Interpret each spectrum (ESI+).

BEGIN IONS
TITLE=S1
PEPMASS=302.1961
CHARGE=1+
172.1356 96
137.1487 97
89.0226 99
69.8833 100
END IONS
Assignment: Tentative composition C15H28NO5+. This scan alone may not settle the call. Much of the strong signal is not assigned to this ion. Retention time: 17.8 min. CE 30.

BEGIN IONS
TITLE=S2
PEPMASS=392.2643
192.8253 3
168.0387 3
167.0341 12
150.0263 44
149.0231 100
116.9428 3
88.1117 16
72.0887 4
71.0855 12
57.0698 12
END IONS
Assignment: Tentative composition C19H38NO7+. This ion alone may not settle the call. The spectrum may be mixed. Retention time: 17.8 min. CE 30.
Annotated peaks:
  57.0698: C4H9+
  71.0855: C5H11+
  88.1117: C5H14N+
  149.0231: C8H5O3+
  167.0341: C8H7O4+

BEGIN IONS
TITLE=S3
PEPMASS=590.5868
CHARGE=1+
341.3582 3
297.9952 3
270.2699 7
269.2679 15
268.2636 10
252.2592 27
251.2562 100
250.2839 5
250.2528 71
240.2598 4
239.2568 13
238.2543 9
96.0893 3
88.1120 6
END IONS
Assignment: Tentative composition C39H76NO2+. Much of the strong signal is not assigned to this ion. Retention time: 17.8 min. CE 30.

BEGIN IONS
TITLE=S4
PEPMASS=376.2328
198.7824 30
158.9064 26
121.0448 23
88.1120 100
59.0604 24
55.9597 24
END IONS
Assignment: Tentative composition C18H34NO7+. This scan alone may not settle the call. Much of the strong signal is not assigned to this ion. Retention time: 17.8 min. CE 30.

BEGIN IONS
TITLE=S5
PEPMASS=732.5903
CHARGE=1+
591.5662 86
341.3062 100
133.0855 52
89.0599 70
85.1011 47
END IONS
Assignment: Likely the lipid PE O-36:1 (C41H82NO7P, [M+H]+). Retention time: 17.8 min. CE 30.
Annotated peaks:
  85.1011: C6H13+
  341.3062: C24H39N+•

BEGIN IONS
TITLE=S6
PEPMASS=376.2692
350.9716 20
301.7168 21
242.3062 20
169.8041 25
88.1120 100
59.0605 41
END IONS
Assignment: Tentative composition C19H38NO6+. This scan alone may not settle the call. Much of the strong signal is not assigned to this ion. The spectrum may be mixed. Retention time: 17.8 min. CE 30.

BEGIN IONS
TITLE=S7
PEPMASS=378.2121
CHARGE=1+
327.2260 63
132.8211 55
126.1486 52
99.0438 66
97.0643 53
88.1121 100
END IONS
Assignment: Composition C17H32NO8+; not identified further. This scan alone may not settle the call. Retention time: 17.8 min. CE 30.
Annotated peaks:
  97.0643: C6H9O+
  99.0438: C5H7O2+

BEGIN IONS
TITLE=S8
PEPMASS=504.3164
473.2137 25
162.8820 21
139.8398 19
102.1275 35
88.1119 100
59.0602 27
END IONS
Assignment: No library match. No formula scored well. Fragments with one fitting formula: 102.1275 C6H16N+, 88.1119 C5H14N+, 59.0602 C2H7N2+. Retention time: 17.8 min. CE 30.

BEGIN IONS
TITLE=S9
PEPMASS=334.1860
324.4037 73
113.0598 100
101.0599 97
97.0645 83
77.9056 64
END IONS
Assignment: Composition C15H28NO7+; not identified further. This scan alone may not settle the call. The spectrum may be mixed. Retention time: 17.8 min. CE 30.
Annotated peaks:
  97.0645: C6H9O+
  101.0599: C5H9O2+
  113.0598: C6H9O2+

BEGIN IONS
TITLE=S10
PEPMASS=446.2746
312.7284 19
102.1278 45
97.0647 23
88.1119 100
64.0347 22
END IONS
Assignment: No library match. Formula candidates: C22H40NO8+ (70% of fragment height). Fragments with one fitting formula: 102.1278 C6H16N+, 97.0647 C6H9O+, 88.1119 C5H14N+. The spectrum may be mixed. Retention time: 17.8 min. CE 30.

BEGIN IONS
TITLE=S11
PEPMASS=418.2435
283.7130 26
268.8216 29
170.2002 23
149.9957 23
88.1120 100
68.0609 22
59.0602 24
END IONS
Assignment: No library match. No formula scored well. Fragments with one fitting formula: 88.1120 C5H14N+, 59.0602 C2H7N2+. The spectrum may be mixed. Retention time: 17.8 min. CE 30.

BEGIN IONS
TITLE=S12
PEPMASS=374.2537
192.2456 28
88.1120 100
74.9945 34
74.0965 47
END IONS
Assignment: Tentative composition C19H36NO6+. This scan alone may not settle the call. The spectrum may be mixed. Retention time: 17.8 min. CE 30.
Annotated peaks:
  74.0965: C4H12N+
  88.1120: C5H14N+

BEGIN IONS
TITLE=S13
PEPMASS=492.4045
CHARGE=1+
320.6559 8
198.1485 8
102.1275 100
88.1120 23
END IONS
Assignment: Tentative composition C30H54NO4+. Retention time: 17.8 min. CE 30.
Annotated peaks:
  88.1120: C5H14N+
  102.1275: C6H16N+
  198.1485: C11H20NO2+

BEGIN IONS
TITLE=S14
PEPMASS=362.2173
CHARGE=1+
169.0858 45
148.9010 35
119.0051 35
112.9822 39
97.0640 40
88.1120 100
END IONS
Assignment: Tentative composition C17H32NO7+. This scan alone may not settle the call. Retention time: 17.8 min. CE 30.
Annotated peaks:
  97.0640: C6H9O+
  169.0858: C9H13O3+

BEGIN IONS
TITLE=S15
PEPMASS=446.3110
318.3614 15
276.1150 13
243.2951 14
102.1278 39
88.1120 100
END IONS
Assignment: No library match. Formula candidates: C23H44NO7+ (59% of fragment height). Assuming C23H44NO7+: fragments: 102.1278 C6H16N+, 88.1120 C5H14N+. The spectrum may be mixed. Retention time: 17.8 min. CE 30.

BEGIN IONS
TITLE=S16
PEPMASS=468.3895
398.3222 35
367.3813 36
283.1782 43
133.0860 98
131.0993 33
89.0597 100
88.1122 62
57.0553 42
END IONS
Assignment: Tentative composition C24H54NO7+. Retention time: 17.8 min. CE 30.

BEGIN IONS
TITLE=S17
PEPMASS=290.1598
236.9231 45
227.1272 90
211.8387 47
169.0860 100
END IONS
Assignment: Tentative composition C13H24NO6+. Retention time: 17.8 min. CE 30.
Annotated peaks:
  169.0860: C9H13O3+
  227.1272: C12H19O4+ loss of CH5NO2

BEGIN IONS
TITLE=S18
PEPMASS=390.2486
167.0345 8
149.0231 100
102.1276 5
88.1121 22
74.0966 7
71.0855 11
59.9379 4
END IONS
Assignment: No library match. No formula scored well. Fragments with one fitting formula: 102.1276 C6H16N+, 88.1121 C5H14N+, 74.0966 C4H12N+, 71.0855 C5H11+. Retention time: 17.8 min. CE 30.

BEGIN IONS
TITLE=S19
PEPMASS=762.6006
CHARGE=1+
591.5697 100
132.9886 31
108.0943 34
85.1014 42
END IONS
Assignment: Tentative composition C42H85NO8P+. Class: Glycerophospholipids. Retention time: 17.8 min. CE 30.
Annotated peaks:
  85.1014: C6H13+
  591.5697: C39H75O3+

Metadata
Source: Caenorhabditis elegans
MS platform: Thermo Orbitrap ID-X Tribrid
Study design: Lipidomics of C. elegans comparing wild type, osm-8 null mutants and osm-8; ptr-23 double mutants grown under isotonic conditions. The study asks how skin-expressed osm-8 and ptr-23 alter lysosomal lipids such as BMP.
Material: whole worms (day 1 adults)
Medium: NGM plates with OP50, 51 mM NaCl
Method: positive mode lipidomics, C18
Genotype: osm-8(dr170) mutant
Time: day 1 adult
Title: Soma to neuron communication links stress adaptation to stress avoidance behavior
